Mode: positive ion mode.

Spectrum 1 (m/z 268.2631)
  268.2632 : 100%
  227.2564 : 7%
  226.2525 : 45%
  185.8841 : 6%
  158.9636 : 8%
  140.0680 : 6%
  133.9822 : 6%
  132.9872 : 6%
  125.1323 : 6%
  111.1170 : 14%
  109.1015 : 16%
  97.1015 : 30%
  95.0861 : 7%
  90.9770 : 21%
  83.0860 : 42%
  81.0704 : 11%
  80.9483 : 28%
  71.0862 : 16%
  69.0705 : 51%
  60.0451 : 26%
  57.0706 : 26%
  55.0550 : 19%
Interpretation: Best ion formula, uncertain: C17H34NO+. (p = 0.88). Eluted at 282 s.
Peaks:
55.0550 = C4H7+
57.0706 = C4H9+
60.0451 = C2H6NO+
69.0705 = C5H9+
71.0862 = C5H11+
81.0704 = C6H9+
83.0860 = C6H11+
95.0861 = C7H11+
97.1015 = C7H13+
109.1015 = C8H13+
111.1170 = C8H15+
125.1323 = C9H17+
226.2525 = C15H32N+ (C2H2O lost)
268.2632 = C17H34NO+ precursor

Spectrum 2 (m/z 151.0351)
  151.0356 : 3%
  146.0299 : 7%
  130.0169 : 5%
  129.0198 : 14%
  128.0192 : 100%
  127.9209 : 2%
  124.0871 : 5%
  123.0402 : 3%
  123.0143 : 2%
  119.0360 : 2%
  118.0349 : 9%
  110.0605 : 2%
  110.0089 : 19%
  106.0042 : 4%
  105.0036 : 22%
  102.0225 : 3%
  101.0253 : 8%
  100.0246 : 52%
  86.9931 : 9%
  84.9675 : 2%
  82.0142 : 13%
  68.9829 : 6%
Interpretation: Likely magnesium adduct ion: MgC5H7N2O2+. (p = 0.79). Eluted at 283 s.

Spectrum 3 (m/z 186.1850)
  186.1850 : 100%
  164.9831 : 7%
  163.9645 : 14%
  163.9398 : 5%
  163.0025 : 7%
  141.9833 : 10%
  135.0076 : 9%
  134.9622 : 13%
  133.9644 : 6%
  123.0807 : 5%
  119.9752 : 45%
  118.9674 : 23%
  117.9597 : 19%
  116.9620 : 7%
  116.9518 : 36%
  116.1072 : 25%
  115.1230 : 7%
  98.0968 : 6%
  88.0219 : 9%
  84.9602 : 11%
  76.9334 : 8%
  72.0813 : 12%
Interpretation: Ion C11H24NO+, likely [M+H]+ of C11H23NO; structure open. Some main peaks are unassigned, so the spectrum may be mixed. Eluted at 284 s.

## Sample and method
Sample origin: Homo sapiens
Mass spectrometer: Q Exactive
Material: blood plasma
Study: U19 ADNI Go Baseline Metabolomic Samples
Keywords: plasma
Accession: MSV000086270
